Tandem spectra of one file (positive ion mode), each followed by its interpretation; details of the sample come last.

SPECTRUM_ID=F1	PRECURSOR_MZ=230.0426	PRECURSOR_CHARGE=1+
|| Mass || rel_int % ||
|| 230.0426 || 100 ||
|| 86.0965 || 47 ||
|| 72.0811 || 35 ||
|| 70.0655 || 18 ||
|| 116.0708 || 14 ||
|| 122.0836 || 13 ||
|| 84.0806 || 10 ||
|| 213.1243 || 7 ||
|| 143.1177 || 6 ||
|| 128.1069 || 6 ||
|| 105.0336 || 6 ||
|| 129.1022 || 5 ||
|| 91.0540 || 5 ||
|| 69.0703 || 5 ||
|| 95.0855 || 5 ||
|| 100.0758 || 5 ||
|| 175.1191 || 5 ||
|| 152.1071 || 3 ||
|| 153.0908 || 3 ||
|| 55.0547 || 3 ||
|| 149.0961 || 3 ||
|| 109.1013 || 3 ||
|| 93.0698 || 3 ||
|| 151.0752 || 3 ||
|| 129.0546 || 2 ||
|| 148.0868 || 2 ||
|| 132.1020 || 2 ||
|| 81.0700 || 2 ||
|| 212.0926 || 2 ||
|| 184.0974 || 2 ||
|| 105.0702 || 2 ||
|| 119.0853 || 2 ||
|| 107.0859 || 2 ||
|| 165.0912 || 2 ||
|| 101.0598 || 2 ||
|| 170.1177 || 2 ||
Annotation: The ion is C10H9NNaO4+. Another ion of the same compound would help confirm this. Retention 1.6 min.

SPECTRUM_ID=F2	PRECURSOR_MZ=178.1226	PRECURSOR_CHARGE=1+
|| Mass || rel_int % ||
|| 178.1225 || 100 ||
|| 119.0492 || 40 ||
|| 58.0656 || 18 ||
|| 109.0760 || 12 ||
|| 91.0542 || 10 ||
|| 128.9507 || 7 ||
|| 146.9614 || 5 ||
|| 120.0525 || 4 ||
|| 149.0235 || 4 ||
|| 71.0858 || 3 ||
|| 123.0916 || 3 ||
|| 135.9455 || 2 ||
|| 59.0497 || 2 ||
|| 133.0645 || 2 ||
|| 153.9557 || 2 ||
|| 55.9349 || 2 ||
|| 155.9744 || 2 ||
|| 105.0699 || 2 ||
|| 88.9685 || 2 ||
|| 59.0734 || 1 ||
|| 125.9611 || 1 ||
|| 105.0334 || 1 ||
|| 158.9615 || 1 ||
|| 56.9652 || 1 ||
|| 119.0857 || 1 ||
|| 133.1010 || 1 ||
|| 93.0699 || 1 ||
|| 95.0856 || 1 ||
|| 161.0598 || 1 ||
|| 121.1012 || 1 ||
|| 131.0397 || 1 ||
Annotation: Likely formula C11H16NO ([M]+, ion C11H16NO+). Confidence 0.82. Retention 1.6 min.
Ranked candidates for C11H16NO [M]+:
  (2-formylphenyl)methyl-trimethylazanium, C[N+](C)(C)Cc1ccccc1C=O (35%)
  trimethyl(phenacyl)azanium, C[N+](C)(C)CC(=O)c1ccccc1 (14%)
  (3-formylphenyl)methyl-trimethylazanium, C[N+](C)(C)Cc1cccc(C=O)c1 (12%)
  (4-formylphenyl)methyl-trimethylazanium, C[N+](C)(C)Cc1ccc(C=O)cc1 (10%)
  none of these (29%)
Assigned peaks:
  m/z 178.1225 C11H16NO+ (precursor)
  m/z 133.0645 C9H9O+ (loss of C2H7N)
  m/z 119.0492 C8H7O+ (loss of C3H9N)
  m/z 91.0542 C7H7+ (loss of C4H9NO)
  m/z 71.0858 C5H11+
  m/z 59.0497 C3H7O+
  m/z 58.0656 C3H8N+

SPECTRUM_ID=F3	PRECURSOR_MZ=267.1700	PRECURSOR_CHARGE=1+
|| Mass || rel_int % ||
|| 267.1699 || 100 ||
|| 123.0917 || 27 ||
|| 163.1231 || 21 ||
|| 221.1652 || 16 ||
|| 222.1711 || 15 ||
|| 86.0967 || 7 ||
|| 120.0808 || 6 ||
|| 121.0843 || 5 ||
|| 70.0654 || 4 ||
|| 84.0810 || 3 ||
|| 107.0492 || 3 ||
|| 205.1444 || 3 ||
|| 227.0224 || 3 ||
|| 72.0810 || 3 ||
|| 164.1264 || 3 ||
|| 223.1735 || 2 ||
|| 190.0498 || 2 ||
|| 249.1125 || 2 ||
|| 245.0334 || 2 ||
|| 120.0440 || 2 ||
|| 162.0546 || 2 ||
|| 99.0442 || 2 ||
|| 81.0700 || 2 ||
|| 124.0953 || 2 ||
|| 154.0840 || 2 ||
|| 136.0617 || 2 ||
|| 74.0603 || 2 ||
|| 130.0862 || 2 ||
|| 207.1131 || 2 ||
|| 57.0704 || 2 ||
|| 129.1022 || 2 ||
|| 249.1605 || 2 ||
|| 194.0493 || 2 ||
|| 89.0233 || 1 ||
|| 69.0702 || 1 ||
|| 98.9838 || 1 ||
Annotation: Best ion formula, uncertain: C14H23N2O3+. Confidence 0.67. Retention 1.6 min.
Assigned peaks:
  m/z 267.1699 C14H23N2O3+ (precursor)
  m/z 249.1605 C14H21N2O2+ (loss of H2O)
  m/z 221.1652 C13H21N2O+ (loss of CH2O2)
  m/z 207.1131 C11H15N2O2+ (loss of C3H8O)
  m/z 163.1231 C10H15N2+
  m/z 130.0862 C6H12NO2+
  m/z 129.1022 C6H13N2O+
  m/z 123.0917 C7H11N2+
  m/z 120.0808 C8H10N+
  m/z 120.0440 C7H6NO+
  m/z 107.0492 C7H7O+
  m/z 99.0442 C5H7O2+
  m/z 86.0967 C5H12N+
  m/z 84.0810 C5H10N+
  m/z 81.0700 C6H9+
  m/z 74.0603 C3H8NO+
  m/z 72.0810 C4H10N+
  m/z 70.0654 C4H8N+
  m/z 57.0704 C4H9+

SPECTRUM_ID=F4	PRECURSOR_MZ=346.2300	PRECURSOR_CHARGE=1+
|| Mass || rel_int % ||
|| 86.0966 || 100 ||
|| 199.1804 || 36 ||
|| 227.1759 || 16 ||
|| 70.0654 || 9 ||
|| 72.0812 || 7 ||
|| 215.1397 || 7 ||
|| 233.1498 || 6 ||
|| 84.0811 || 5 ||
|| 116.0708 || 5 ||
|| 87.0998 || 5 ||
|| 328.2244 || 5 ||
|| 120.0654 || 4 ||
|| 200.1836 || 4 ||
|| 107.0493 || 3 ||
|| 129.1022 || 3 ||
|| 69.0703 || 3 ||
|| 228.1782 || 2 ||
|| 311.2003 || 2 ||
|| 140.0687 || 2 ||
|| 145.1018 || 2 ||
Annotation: Small ions: 116.0708 C5H10NO2+, 86.0966 C5H12N+, 84.0811 C5H10N+, 72.0812 C4H10N+, 70.0654 C4H8N+. Retention 1.6 min.

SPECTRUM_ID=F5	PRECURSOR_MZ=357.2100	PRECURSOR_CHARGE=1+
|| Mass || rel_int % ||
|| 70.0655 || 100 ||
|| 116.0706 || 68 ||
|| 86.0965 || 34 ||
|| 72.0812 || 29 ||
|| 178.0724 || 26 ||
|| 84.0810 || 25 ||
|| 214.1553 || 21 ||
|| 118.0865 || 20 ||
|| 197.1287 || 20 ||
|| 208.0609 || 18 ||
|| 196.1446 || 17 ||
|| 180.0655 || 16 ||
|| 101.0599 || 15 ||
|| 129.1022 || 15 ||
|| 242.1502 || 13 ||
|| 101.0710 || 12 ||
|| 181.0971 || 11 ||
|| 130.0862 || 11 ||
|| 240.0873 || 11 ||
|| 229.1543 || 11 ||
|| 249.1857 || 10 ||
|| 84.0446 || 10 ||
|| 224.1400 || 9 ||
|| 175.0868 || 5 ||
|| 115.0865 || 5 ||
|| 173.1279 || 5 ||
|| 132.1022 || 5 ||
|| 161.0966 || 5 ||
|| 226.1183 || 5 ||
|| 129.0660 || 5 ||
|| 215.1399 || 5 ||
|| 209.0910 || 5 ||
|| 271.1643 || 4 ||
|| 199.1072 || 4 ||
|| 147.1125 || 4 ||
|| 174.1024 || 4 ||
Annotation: Small ions: 118.0865 C5H12NO2+, 116.0706 C5H10NO2+, 115.0865 C5H11N2O+, 101.0710 C4H9N2O+, 101.0599 C5H9O2+, 86.0965 C5H12N+, 84.0810 C5H10N+, 84.0446 C4H6NO+, 72.0812 C4H10N+, 70.0655 C4H8N+. Retention 1.6 min.

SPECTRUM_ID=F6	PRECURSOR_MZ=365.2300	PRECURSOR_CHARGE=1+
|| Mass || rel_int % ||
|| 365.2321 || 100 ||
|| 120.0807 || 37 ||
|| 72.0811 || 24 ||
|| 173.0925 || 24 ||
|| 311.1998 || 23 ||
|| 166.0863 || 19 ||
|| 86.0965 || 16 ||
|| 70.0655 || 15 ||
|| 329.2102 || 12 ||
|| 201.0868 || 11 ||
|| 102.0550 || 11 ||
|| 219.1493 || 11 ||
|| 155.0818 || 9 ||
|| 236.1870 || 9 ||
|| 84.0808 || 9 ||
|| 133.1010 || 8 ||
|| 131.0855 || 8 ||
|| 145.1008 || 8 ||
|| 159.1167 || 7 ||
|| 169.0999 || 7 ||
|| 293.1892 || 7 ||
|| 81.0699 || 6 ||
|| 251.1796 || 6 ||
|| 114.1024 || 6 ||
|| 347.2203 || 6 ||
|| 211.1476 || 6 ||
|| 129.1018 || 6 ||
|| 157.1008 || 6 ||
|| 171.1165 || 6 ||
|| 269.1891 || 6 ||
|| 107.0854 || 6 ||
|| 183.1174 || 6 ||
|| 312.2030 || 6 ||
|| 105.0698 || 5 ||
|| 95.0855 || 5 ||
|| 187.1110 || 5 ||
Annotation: Candidate ion formulas, none certain: C17H29N6O3+ (score 0.10, explains 81%). Losses from the precursor: H2O to 347.2203, 2 H2O to 329.2102, 3 H2O to 311.1998, C5H7NO3 to 236.1870. Small ions: 171.1165 C13H15+, 159.1167 C12H15+, 157.1008 C12H13+, 145.1008 C11H13+, 133.1010 C10H13+, 131.0855 C10H11+, 120.0807 C8H10N+, 114.1024 C5H12N3+, 107.0854 C8H11+, 105.0698 C8H9+, 102.0550 C4H8NO2+, 95.0855 C7H11+, 86.0965 C5H12N+, 84.0808 C5H10N+, 81.0699 C6H9+, 72.0811 C4H10N+, 70.0655 C4H8N+. Retention 1.6 min.

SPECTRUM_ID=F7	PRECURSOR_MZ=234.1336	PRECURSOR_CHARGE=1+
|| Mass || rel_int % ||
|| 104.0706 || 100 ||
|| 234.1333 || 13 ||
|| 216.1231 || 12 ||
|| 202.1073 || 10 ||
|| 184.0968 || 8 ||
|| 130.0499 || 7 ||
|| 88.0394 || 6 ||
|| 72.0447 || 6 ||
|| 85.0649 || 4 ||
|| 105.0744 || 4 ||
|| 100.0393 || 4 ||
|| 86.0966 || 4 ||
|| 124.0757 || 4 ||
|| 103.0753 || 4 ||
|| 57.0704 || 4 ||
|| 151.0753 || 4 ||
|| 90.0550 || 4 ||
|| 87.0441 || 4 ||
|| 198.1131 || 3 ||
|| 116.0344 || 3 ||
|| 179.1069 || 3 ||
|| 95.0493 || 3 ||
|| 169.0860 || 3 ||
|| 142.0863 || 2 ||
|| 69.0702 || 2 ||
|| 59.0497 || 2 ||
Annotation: Tentatively Methyl pantothenate, COC(=O)CCNC(=O)C(O)C(C)(C)CO (C10H19NO5, [M+H]+). Confidence 0.64. Retention 1.6 min.
Ranked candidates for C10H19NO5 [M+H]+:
  Methyl pantothenate, COC(=O)CCNC(=O)C(O)C(C)(C)CO (64%)
  none of these (36%)
Assigned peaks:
  m/z 234.1333 C10H20NO5+ (precursor)
  m/z 216.1231 C10H18NO4+ (loss of H2O)
  m/z 202.1073 C9H16NO4+ (loss of CH4O)
  m/z 184.0968 C9H14NO3+ (loss of CH6O2)
  m/z 130.0499 C5H8NO3+
  m/z 124.0757 C7H10NO+
  m/z 104.0706 C4H10NO2+
  m/z 100.0393 C4H6NO2+
  m/z 88.0394 C3H6NO2+
  m/z 86.0966 C5H12N+
  m/z 85.0649 C5H9O+
  m/z 72.0447 C3H6NO+

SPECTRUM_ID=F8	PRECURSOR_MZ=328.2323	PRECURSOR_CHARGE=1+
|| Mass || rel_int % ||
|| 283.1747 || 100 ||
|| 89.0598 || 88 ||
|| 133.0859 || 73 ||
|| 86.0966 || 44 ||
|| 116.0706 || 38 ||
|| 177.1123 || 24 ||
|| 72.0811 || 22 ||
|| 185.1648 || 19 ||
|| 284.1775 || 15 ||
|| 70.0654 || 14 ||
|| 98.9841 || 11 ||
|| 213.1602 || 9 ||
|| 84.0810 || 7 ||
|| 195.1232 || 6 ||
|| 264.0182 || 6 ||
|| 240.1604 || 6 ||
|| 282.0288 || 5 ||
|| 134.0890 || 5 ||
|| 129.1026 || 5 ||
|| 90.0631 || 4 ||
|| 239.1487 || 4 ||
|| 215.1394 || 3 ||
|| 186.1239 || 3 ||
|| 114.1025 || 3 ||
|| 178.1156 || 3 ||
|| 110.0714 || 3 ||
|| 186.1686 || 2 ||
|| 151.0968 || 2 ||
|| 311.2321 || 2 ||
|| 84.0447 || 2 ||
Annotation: Best ion formula, uncertain: C14H34NO7+. Confidence 0.70. Retention 1.6 min.
Assigned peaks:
  m/z 283.1747 C12H27O7+ (loss of C2H7N)
  m/z 240.1604 C13H22NO3+ (loss of CH12O4)
  m/z 195.1232 C8H19O5+
  m/z 177.1123 C8H17O4+
  m/z 133.0859 C6H13O3+
  m/z 89.0598 C4H9O2+

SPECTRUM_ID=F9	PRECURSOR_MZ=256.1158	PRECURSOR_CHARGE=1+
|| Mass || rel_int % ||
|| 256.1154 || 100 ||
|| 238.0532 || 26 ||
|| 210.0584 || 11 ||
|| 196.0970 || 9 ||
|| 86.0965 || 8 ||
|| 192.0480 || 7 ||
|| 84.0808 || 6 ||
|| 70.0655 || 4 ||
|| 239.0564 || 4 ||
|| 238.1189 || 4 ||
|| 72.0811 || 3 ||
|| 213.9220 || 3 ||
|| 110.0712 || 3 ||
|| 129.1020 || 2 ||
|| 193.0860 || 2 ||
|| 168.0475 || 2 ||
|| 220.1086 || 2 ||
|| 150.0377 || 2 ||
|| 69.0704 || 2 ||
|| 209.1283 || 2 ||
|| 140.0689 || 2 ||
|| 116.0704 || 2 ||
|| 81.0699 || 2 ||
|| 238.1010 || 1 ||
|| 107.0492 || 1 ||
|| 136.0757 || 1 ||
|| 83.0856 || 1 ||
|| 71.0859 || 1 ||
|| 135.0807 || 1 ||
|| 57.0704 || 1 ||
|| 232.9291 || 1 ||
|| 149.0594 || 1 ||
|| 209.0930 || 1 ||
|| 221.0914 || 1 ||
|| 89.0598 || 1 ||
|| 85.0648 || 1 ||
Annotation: The ion is C10H19NNaO5+. Another ion of the same compound would help confirm this. Retention 1.6 min.

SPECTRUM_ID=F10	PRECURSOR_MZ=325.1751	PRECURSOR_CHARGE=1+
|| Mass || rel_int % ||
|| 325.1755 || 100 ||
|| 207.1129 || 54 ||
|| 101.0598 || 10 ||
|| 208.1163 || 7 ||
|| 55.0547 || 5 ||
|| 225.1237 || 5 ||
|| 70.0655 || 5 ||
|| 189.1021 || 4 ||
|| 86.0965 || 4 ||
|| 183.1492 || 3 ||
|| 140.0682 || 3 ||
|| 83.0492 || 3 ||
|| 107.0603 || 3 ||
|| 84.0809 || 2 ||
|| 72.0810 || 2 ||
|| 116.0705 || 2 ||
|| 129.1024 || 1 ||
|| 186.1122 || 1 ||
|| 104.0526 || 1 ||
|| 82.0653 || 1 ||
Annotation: Best ion formula, uncertain: C16H25N2O5+. A better scan would help confirm this. Confidence 0.90. Retention 1.6 min.
Assigned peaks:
  m/z 325.1755 C16H25N2O5+ (precursor)
  m/z 225.1237 C11H17N2O3+
  m/z 207.1129 C11H15N2O2+
  m/z 189.1021 C11H13N2O+
  m/z 183.1492 C10H19N2O+
  m/z 107.0603 C6H7N2+
  m/z 101.0598 C5H9O2+
  m/z 86.0965 C5H12N+
  m/z 83.0492 C5H7O+
  m/z 70.0655 C4H8N+
  m/z 55.0547 C4H7+

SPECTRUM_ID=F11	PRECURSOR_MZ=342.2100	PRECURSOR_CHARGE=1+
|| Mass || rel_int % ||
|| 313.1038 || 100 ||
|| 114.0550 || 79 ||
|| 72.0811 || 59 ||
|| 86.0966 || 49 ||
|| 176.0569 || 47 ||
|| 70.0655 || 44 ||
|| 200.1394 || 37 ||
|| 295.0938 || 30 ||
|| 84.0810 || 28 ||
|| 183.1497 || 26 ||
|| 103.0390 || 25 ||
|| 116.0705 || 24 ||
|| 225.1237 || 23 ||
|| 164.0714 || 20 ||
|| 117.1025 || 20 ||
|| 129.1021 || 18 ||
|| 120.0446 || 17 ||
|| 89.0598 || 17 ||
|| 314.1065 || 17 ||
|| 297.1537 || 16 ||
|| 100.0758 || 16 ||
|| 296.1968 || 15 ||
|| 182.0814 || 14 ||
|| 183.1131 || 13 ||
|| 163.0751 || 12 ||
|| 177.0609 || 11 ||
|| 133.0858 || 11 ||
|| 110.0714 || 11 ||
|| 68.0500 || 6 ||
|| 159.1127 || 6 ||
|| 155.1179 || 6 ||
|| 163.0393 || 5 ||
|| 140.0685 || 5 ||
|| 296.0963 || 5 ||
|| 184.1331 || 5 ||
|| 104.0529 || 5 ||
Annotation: Small ions: 117.1025 C5H13N2O+, 116.0705 C5H10NO2+, 114.0550 C5H8NO2+, 103.0390 C4H7O3+, 100.0758 C5H10NO+, 89.0598 C4H9O2+, 86.0966 C5H12N+, 84.0810 C5H10N+, 72.0811 C4H10N+, 70.0655 C4H8N+, 68.0500 C4H6N+. Retention 1.6 min.

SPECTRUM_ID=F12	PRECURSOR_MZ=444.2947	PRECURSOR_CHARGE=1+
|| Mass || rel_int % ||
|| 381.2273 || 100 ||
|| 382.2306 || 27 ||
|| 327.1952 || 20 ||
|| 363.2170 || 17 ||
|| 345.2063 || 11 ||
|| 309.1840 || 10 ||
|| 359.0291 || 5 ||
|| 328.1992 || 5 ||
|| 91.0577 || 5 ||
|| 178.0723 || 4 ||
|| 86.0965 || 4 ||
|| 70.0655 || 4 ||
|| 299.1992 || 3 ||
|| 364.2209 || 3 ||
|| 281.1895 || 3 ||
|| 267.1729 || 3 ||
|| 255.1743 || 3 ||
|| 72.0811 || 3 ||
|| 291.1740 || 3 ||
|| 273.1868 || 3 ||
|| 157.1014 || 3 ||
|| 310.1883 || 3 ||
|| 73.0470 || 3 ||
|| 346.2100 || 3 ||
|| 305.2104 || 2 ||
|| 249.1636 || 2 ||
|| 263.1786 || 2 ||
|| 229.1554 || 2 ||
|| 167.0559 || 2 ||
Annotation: Best ion formula, uncertain: C23H42NO7+. This spectrum alone may not be enough to confirm it. Confidence 0.58. Retention 1.6 min.
Assigned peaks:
  m/z 381.2273 C21H33O6+ (loss of C2H9NO)
  m/z 363.2170 C21H31O5+ (loss of C2H11NO2)
  m/z 345.2063 C21H29O4+ (loss of C2H13NO3)
  m/z 327.1952 C21H27O3+
  m/z 86.0965 C5H12N+

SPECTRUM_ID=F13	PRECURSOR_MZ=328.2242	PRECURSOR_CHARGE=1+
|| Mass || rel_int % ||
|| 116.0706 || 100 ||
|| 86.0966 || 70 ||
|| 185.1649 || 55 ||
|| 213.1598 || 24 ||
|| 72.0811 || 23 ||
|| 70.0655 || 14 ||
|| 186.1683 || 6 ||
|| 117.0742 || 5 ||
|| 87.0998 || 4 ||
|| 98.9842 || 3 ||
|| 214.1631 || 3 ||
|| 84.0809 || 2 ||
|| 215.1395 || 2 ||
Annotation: [M+H]+ of C16H29N3O4; a weak lead is Leu-Val-Pro, CC(C)CC(N)C(=O)NC(C(=O)N1CCCC1C(=O)O)C(C)C or something close to it. Confidence 0.52. Retention 1.7 min.
Ranked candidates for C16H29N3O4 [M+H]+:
  Ile-Val-Pro, CCC(C)C(N)C(=O)NC(C(=O)N1CCCC1C(=O)O)C(C)C (10%)
  Val-Ile-Pro, CCC(C)C(NC(=O)C(N)C(C)C)C(=O)N1CCCC1C(=O)O (8%)
  Leu-Val-Pro, CC(C)CC(N)C(=O)NC(C(=O)N1CCCC1C(=O)O)C(C)C (6%)
  Val-Leu-Pro, CC(C)CC(NC(=O)C(N)C(C)C)C(=O)N1CCCC1C(=O)O (4%)
  none of these (72%)
Assigned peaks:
  m/z 213.1598 C11H21N2O2+
  m/z 185.1649 C10H21N2O+
  m/z 116.0706 C5H10NO2+
  m/z 86.0966 C5H12N+
  m/z 72.0811 C4H10N+
  m/z 70.0655 C4H8N+

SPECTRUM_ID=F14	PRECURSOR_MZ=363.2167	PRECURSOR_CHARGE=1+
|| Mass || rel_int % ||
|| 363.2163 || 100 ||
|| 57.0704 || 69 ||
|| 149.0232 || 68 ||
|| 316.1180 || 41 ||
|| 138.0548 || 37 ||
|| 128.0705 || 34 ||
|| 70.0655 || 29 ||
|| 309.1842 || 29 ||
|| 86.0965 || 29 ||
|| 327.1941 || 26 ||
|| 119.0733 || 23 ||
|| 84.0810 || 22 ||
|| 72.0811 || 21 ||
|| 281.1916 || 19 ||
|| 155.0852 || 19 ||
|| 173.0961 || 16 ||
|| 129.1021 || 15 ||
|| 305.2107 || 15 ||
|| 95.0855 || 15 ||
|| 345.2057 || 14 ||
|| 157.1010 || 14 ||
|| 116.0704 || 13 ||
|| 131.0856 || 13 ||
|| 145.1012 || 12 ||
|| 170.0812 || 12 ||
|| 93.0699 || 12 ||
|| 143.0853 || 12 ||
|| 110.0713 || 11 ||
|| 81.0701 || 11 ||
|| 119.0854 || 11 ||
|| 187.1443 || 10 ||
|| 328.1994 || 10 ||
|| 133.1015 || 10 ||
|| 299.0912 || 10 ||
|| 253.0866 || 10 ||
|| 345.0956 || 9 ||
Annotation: Losses from the precursor: H2O to 345.2057, 3 H2O to 309.1842. Small ions: 157.1010 C12H13+, 155.0852 C12H11+, 145.1012 C11H13+, 143.0853 C11H11+, 133.1015 C10H13+, 131.0856 C10H11+, 119.0854 C9H11+, 116.0704 C5H10NO2+, 95.0855 C7H11+, 93.0699 C7H9+, 86.0965 C5H12N+, 84.0810 C5H10N+, 81.0701 C6H9+, 72.0811 C4H10N+, 70.0655 C4H8N+, 57.0704 C4H9+. Retention 1.7 min.

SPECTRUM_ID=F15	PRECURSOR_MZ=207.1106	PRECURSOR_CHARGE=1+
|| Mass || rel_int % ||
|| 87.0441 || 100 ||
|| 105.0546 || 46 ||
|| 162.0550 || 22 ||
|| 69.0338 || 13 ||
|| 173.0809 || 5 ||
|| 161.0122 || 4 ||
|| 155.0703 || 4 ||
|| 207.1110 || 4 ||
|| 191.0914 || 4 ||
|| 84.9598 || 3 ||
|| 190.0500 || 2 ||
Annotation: Likely formula C9H16N2O2 ([M+Na]+, ion C9H16N2NaO2+). Another ion of the same compound would help confirm this. Confidence 0.70. Retention 1.7 min.
Assigned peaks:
  m/z 207.1110 C9H16N2NaO2+ (precursor)
  m/z 87.0441 C4H7O2+
  m/z 69.0338 C4H5O+

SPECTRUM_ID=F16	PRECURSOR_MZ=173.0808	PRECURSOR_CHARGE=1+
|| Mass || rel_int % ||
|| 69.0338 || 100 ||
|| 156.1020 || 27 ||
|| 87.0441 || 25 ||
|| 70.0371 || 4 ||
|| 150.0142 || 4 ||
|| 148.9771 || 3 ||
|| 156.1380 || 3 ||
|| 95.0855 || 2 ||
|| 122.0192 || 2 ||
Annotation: Best ion formula, uncertain: C8H13O4+. Confidence 0.57. Retention 1.7 min.
Assigned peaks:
  m/z 87.0441 C4H7O2+ (loss of C4H6O2)
  m/z 69.0338 C4H5O+

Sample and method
Source: Rattus norvegicus
MS platform: Q Exactive
Study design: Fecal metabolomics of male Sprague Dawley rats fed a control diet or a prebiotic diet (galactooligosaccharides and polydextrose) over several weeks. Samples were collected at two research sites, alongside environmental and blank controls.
This injection: material: feces
Project: ONR RatStudy
